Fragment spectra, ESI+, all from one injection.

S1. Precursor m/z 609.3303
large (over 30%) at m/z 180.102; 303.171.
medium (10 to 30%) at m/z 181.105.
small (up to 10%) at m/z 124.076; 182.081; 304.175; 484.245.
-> Ion C33H45N4O7+, likely [M+H]+ of C33H44N4O7; structure open. Estimated probability 0.87. Elutes at 4.5 min.
Ranked candidates for C33H44N4O7 [M+H]+: CCC1=C(C)C(Cc2[nH]c(Cc3[nH]c(CC4NC(=O)C(C)=C4CCO)c(C)c3CCC(=O)O)c(CCC(=O)O)c2C)NC1=O (30%); CC=C1C(=O)NC(Cc2[nH]c(Cc3[nH]c(=CC4NC(=O)C(C)C4CC)c(=CO)c3CCC(=O)O)c(CCC(=O)O)c2C)C1C (4%); CCC1C(=O)NC(Cc2[nH]c(Cc3[nH]c(C=C4NC(=O)C(C)C4CC)c(C)c3CCC(=O)O)c(CCC(=O)O)c2C)C1=CO (4%); something else (62%)

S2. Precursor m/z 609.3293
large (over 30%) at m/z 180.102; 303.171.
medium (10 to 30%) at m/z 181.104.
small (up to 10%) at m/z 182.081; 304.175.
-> Ion C33H45N4O7+, likely [M+H]+ of C33H44N4O7; structure open. Estimated probability 0.86. Elutes at 4.5 min.
Ranked candidates for C33H44N4O7 [M+H]+: CCC1=C(C)C(Cc2[nH]c(Cc3[nH]c(CC4NC(=O)C(C)=C4CCO)c(C)c3CCC(=O)O)c(CCC(=O)O)c2C)NC1=O (30%); CC=C1C(=O)NC(Cc2[nH]c(Cc3[nH]c(=CC4NC(=O)C(C)C4CC)c(=CO)c3CCC(=O)O)c(CCC(=O)O)c2C)C1C (4%); CCC1C(=O)NC(Cc2[nH]c(Cc3[nH]c(C=C4NC(=O)C(C)C4CC)c(C)c3CCC(=O)O)c(CCC(=O)O)c2C)C1=CO (4%); something else (62%)

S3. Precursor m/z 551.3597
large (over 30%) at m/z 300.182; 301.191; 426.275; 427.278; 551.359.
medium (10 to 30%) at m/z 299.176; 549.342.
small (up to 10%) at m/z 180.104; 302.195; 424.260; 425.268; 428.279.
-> Ion formula probably C32H47N4O4+. Estimated probability 0.50. Elutes at 4.7 min.

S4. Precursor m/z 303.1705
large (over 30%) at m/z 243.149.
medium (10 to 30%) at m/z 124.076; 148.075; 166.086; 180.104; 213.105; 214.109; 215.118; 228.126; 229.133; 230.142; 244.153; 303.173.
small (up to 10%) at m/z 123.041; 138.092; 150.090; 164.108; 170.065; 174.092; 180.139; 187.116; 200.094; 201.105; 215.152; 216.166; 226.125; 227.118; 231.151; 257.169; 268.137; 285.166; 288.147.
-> Precursor loses C2H4O2 to 243.149. Tentatively CCC1=C(C)C(=O)NC1=Cc1[nH]c(C)c(CCC(=O)O)c1C or a related isomer (C17H22N2O3, [M+H]+). Class: Tetrapyrroles and derivatives. Estimated probability 0.51. Elutes at 4.8 min.
Ranked candidates for C17H22N2O3 [M+H]+: CCC1=C(C)C(=O)NC1=Cc1[nH]c(C)c(CCC(=O)O)c1C (20%); CCC1=C(CC)C(=Cc2[nH]cc(CCC(=O)O)c2C)NC1=O (4%); CCC1=C(C)C(=O)NC1=Cc1cc(C)c(CCCC(=O)O)[nH]1 (3%); something else (73%)

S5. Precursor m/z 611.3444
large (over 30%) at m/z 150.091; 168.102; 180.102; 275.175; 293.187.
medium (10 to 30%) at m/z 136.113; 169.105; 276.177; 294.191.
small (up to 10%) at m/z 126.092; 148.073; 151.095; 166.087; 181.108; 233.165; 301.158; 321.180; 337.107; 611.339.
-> Ion C33H47N4O7+, likely [M+H]+ of C33H46N4O7; structure open. Estimated probability 0.83. Elutes at 4.9 min.

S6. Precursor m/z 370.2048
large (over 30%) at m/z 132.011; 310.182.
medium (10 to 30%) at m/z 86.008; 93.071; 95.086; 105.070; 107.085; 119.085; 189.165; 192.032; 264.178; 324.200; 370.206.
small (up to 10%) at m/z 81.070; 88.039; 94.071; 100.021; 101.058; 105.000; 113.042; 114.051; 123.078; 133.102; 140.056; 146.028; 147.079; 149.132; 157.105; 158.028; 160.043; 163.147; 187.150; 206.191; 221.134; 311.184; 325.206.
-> Precursor loses CH2O2 to 324.200, C2H4O2 to 310.182. Ion C19H32NO4S+, likely [M+H]+ of C19H31NO4S; structure open. Estimated probability 0.84. Elutes at 5.3 min.

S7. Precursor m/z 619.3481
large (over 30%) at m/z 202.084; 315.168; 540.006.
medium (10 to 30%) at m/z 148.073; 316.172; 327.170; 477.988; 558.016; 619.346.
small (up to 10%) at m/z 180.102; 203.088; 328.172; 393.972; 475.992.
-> Likely Stercobilinogen, CCC1C(=O)NC(Cc2[nH]c(Cc3[nH]c(CC4NC(=O)C(C)C4CC)c(C)c3CCC(=O)O)c(CCC(=O)O)c2C)C1C (C33H48N4O6, [M+Na]+). Estimated probability 0.71. Elutes at 5.5 min.
Ranked candidates for C33H48N4O6 [M+Na]+: Stercobilinogen, CCC1C(=O)NC(Cc2[nH]c(Cc3[nH]c(CC4NC(=O)C(C)C4CC)c(C)c3CCC(=O)O)c(CCC(=O)O)c2C)C1C (71%); something else (29%)

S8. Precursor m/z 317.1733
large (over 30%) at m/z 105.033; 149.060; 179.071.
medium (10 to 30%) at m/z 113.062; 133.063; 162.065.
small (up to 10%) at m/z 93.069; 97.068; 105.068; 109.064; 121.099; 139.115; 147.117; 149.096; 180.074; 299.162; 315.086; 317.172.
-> Ion C17H26NaO4+, likely [M+Na]+ of C17H26O4; structure open. Estimated probability 0.73. Elutes at 5.6 min.
Ranked candidates for C17H26O4 [M+Na]+: 2-(2-hexoxyethoxy)ethyl benzoate, CCCCCCOCCOCCOC(=O)c1ccccc1 (48%); something else (52%)

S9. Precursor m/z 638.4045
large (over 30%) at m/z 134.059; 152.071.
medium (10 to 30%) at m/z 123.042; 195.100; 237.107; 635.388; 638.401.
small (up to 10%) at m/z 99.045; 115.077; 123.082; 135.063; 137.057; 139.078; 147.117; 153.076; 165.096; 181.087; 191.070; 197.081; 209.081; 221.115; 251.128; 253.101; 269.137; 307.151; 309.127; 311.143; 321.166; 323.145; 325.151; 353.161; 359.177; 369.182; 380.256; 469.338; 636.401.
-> By mass alone: 152.071 C8H10NO2+, 147.117 C11H15+, 99.045 C5H7O2+. Elutes at 6.6 min.

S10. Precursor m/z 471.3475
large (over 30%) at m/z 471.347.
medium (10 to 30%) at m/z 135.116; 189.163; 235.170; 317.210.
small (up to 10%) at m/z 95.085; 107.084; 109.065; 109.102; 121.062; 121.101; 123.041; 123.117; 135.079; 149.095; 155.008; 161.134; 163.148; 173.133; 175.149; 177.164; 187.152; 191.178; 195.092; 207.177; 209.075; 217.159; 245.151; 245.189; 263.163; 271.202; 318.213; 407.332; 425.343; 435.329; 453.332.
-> Precursor loses CH2O2 to 425.343, CH2O2 + H2O to 407.332. Likely enoxolone, CC1(C(=O)O)CCC2(C)CCC3(C)C(=CC(=O)C4C5(C)CCC(O)C(C)(C)C5CCC43C)C2C1 (C30H46O4, [M+H]+). Estimated probability 0.83. Elutes at 6.9 min.
Ranked candidates for C30H46O4 [M+H]+: enoxolone, CC1(C(=O)O)CCC2(C)CCC3(C)C(=CC(=O)C4C5(C)CCC(O)C(C)(C)C5CCC43C)C2C1 (83%); something else (17%)

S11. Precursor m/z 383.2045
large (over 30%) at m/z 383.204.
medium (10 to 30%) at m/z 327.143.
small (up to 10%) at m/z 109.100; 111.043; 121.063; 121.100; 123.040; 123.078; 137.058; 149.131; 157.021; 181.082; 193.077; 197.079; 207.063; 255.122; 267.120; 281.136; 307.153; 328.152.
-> Likely Tributyl citrate, CCCCOC(=O)CC(O)(CC(=O)OCCCC)C(=O)OCCCC (C18H32O7, [M+Na]+). Estimated probability 0.82. Elutes at 7.0 min.
Ranked candidates for C18H32O7 [M+Na]+: Tributyl citrate, CCCCOC(=O)CC(O)(CC(=O)OCCCC)C(=O)OCCCC (82%); tris(2-methylpropyl) 2-hydroxypropane-1,2,3-tricarboxylate, CC(C)COC(=O)CC(O)(CC(=O)OCC(C)C)C(=O)OCC(C)C (5%); dibutyl 2-(1-butylperoxyethenyl)-2-hydroxybutanedioate, C=C(OOCCCC)C(O)(CC(=O)OCCCC)C(=O)OCCCC (3%); something else (10%)

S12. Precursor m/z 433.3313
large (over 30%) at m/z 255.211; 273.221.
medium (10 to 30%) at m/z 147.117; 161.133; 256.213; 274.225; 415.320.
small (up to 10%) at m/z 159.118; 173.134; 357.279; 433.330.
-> Precursor loses H2O to 415.320. Tentatively Barbourgenin, CC1C2C(CC3C4CCC5CC(O)CCC5(C)C4CCC32C)OC12CCC(CO)CO2 or a related isomer (C27H44O4, [M+H]+). Estimated probability 0.50. Elutes at 7.0 min.

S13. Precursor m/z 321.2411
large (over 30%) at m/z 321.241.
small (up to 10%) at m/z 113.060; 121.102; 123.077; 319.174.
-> Tentatively 10-Oxooctadecanoic acid, CCCCCCCCC(=O)CCCCCCCCC(=O)O (C18H34O3, [M+Na]+). This ion alone may not settle the call. Estimated probability 0.59. Elutes at 7.3 min.

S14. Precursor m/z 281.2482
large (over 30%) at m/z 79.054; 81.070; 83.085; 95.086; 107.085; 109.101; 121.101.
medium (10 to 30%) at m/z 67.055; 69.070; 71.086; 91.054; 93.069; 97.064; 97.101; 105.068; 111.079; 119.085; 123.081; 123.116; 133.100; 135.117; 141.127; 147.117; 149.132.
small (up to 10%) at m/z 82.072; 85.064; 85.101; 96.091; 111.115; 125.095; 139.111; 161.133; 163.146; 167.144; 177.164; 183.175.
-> A weak lead: FA 18:1;O, C18H34O3, [M+H-H2O]+. Estimated probability 0.57. Elutes at 7.4 min.

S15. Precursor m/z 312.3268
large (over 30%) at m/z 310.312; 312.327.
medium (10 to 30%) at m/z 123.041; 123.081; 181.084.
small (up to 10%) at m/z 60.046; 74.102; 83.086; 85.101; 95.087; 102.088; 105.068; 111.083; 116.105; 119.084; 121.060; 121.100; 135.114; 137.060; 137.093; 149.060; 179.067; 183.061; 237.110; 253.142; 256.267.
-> Ion formula probably C20H42NO+. A better scan would help confirm this. Elutes at 9.1 min.

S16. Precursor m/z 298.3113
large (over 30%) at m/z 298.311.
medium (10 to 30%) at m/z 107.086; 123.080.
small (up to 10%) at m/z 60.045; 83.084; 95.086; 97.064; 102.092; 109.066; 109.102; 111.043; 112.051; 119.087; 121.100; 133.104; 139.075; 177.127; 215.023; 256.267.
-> Ion formula probably C19H40NO+. Elutes at 9.3 min.

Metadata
Species: Homo sapiens
Mass spectrometer: maXis
Preparation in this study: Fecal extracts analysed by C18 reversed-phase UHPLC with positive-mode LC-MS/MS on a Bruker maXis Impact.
Sample metadata: treatment: baseline before ketone supplementation; material: feces; method: C18 RP-UHPLC, positive mode, Bruker maXis Impact; time: baseline
Title: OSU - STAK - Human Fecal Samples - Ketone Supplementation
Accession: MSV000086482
